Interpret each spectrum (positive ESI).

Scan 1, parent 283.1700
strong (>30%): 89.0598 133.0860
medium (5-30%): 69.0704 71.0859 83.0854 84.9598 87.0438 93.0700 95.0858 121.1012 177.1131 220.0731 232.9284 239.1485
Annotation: Low-mass fragments fit 133.0860 C6H13O3+, 121.1012 C9H13+, 95.0858 C7H11+, 93.0700 C7H9+, 89.0598 C4H9O2+, 87.0438 C4H7O2+, 83.0854 C6H11+, 71.0859 C5H11+, 69.0704 C5H9+. Commonly read as 133.0860 (polyethylene glycol unit), 89.0598 (polyethylene glycol unit), though other structures fit. Eluted at 0.7 min.

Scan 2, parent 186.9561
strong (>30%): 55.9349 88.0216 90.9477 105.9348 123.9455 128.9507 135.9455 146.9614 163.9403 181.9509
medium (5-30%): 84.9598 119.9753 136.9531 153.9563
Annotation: Reads as inorganic or metal-containing ion. Eluted at 0.7 min.

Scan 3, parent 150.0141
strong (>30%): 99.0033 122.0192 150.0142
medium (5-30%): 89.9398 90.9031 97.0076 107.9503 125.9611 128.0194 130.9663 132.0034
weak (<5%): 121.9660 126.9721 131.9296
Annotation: Precursor loses H2O to 132.0034, CO to 122.0192. Eluted at 0.7 min.

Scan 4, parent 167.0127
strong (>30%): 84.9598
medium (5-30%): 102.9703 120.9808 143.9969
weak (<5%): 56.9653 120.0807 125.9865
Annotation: Reads as inorganic or metal-containing ion. Eluted at 0.7 min.

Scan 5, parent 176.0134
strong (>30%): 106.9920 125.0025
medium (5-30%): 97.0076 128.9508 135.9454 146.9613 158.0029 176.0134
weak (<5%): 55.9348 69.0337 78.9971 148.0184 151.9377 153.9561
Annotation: Reads as inorganic or metal-containing ion. This scan alone may not settle the call. Eluted at 0.7 min.

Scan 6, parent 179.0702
strong (>30%): 73.0287 [C3H5O2+] 119.0492 [C8H7O+ loss of C2H4O2] 147.0441 [C9H7O2+ loss of CH4O] 155.9745 174.9850
medium (5-30%): 58.0658 88.0215 91.0542 [C7H7+ loss of C3H4O3] 128.9505 132.9585 133.1012 141.9593 161.0597 [C10H9O2+ loss of H2O] 172.9525
Annotation: C10H11O3+; most likely C10H10O3 as [M+H]+. No structure assigned. Eluted at 0.7 min.

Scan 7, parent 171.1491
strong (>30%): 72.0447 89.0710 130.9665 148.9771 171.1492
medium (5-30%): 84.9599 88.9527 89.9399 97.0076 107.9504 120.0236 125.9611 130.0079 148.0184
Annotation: Best ion formula, uncertain: C9H19N2O+. Some main peaks are unassigned, so the spectrum may be mixed. Eluted at 0.8 min.

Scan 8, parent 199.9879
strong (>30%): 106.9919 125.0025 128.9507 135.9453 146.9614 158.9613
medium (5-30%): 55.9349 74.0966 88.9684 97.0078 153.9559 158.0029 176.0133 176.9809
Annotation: Probably not a sample metabolite as such: iron adduct ion, FeC5H8N2O3+. Eluted at 0.8 min.

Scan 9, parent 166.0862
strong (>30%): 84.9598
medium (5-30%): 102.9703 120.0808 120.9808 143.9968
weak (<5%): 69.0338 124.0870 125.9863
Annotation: Composition C9H12NO2+; not identified further. Some main peaks are unassigned, so the spectrum may be mixed. Eluted at 0.8 min.

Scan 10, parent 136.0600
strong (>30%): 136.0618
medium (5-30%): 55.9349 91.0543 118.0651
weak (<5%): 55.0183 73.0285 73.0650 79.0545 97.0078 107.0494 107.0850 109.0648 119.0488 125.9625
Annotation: Low-mass fragments fit 73.0650 C4H9O+, 73.0285 C3H5O2+. Eluted at 0.9 min.

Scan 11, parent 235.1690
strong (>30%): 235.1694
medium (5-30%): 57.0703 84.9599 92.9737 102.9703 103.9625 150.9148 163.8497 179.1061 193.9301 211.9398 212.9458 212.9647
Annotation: Composition C15H23O2+; not identified further. Eluted at 0.9 min.

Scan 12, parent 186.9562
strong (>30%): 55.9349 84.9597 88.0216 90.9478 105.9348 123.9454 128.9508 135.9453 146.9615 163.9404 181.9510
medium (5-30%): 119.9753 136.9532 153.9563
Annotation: Reads as inorganic or metal-containing ion. Eluted at 0.9 min.

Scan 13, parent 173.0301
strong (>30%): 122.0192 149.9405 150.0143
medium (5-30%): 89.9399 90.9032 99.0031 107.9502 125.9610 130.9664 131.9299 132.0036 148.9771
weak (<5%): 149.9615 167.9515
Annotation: Reads as inorganic or metal-containing ion. This scan alone may not settle the call. Eluted at 0.9 min.

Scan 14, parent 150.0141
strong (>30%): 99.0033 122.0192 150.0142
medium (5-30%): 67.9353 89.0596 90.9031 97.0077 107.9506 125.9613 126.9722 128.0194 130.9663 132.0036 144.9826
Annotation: Reads as inorganic or metal-containing ion. This scan alone may not settle the call. Eluted at 0.9 min.

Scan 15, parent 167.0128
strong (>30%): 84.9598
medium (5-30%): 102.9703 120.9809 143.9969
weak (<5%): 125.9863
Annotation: Reads as inorganic or metal-containing ion. Eluted at 0.9 min.

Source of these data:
MS platform: Q Exactive
Method: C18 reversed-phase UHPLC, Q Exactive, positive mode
Run type: blank
Study: EMP 500 Metabolomics
Tags: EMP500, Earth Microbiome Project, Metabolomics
